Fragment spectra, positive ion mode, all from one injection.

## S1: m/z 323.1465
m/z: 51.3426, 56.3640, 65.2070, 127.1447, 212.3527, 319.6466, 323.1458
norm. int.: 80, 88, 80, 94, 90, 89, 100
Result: Tentative composition C15H24NaO6+. Another ion of the same compound would help confirm this. Much of the strong signal is not assigned to this ion. The spectrum may be mixed. RT = 343 s Collision energy 30.

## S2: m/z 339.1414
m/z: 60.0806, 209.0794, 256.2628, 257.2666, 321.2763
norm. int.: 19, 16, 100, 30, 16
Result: The ion is C15H24NaO7+. Another ion of the same compound would help confirm this. The spectrum may be mixed. RT = 344 s Collision energy 30.

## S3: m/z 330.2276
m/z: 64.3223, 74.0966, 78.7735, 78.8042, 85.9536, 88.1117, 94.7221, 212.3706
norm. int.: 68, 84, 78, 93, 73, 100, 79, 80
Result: Tentative composition C17H32NO5+. A better scan would help confirm this. Much of the strong signal is not assigned to this ion. The spectrum may be mixed. RT = 344 s Collision energy 30.

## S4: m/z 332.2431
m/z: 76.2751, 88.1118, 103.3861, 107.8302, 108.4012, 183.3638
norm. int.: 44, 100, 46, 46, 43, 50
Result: Tentative composition C17H34NO5+. A better scan would help confirm this. Much of the strong signal is not assigned to this ion. The spectrum may be mixed. RT = 343 s Collision energy 30.

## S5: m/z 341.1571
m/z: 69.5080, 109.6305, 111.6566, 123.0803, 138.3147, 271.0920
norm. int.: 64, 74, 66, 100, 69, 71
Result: Tentative composition C15H26NaO7+. Another ion of the same compound would help confirm this. Much of the strong signal is not assigned to this ion. The spectrum may be mixed. RT = 344 s Collision energy 30.

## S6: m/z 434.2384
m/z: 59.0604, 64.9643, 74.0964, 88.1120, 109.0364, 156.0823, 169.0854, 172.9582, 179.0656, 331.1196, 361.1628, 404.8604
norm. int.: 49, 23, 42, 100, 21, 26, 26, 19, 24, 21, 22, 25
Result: Fragments with one fitting formula: 88.1120 C5H14N+, 74.0964 C4H12N+, 59.0604 C2H7N2+. The spectrum may be mixed. RT = 343 s Collision energy 30.

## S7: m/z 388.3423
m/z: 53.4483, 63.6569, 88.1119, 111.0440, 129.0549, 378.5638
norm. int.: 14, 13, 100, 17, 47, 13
annotation: -, -, -, C6H7O2+, C6H9O3+, -
Result: The ion is C22H46NO4+. Class: Fatty Acyls. The spectrum may be mixed. RT = 343 s Collision energy 30.

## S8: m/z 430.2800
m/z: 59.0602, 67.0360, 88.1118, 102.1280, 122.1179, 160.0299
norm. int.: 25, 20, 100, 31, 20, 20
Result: Fragments with one fitting formula: 102.1280 C6H16N+, 88.1118 C5H14N+, 59.0602 C2H7N2+. The spectrum may be mixed. RT = 342 s Collision energy 30.

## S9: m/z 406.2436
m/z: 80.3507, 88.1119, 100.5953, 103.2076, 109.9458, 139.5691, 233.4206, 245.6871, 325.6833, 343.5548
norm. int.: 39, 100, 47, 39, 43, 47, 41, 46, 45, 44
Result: Tentative composition C19H36NO8+. A better scan would help confirm this. Much of the strong signal is not assigned to this ion. RT = 343 s Collision energy 30.

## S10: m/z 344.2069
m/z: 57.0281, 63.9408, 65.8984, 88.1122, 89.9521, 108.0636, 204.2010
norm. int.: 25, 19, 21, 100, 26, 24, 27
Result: Tentative composition C17H30NO6+. A better scan would help confirm this. Much of the strong signal is not assigned to this ion. The spectrum may be mixed. RT = 343 s Collision energy 30.

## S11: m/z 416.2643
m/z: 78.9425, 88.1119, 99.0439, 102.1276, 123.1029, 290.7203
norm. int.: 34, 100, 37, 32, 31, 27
annotation: -, C5H14N+, C5H7O2+, C6H16N+, -, -
Result: Tentative composition C21H38NO7+. Another ion of the same compound would help confirm this. The spectrum may be mixed. RT = 344 s Collision energy 30.

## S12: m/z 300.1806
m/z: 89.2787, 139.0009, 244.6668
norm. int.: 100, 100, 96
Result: Tentative composition C15H26NO5+. Another ion of the same compound would help confirm this. Much of the strong signal is not assigned to this ion. RT = 344 s Collision energy 30.

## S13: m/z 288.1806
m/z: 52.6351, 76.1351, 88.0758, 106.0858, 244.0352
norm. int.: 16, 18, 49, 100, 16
annotation: -, -, C4H10NO+, C4H12NO2+, -
Result: The ion is C14H26NO5+. The spectrum may be mixed. RT = 344 s Collision energy 30.

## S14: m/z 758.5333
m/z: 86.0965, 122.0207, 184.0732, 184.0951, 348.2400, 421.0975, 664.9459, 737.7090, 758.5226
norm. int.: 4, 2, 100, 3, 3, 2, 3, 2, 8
annotation: -, -, C5H15NO4P+, -, -, -, -, -, -
Result: Tentative composition C41H77NO9P+. RT = 344 s Collision energy 30.

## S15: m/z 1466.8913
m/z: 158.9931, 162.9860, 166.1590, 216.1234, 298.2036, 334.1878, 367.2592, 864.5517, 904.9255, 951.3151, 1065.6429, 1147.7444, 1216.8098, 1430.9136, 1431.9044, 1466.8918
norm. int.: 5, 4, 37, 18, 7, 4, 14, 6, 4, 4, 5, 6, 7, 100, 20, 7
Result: Precursor loses HCl to 1430.9136. Fragments with one fitting formula: 166.1590 C11H20N+. RT = 343 s Collision energy 30.

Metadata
Source: Caenorhabditis elegans
MS platform: Thermo Orbitrap ID-X Tribrid
Material: whole worms (day 1 adults)
Genotype: osm-8(dr170) mutant
Time: day 1 adult
Method: positive mode lipidomics, C18
Medium: NGM plates with OP50, 51 mM NaCl
Sample: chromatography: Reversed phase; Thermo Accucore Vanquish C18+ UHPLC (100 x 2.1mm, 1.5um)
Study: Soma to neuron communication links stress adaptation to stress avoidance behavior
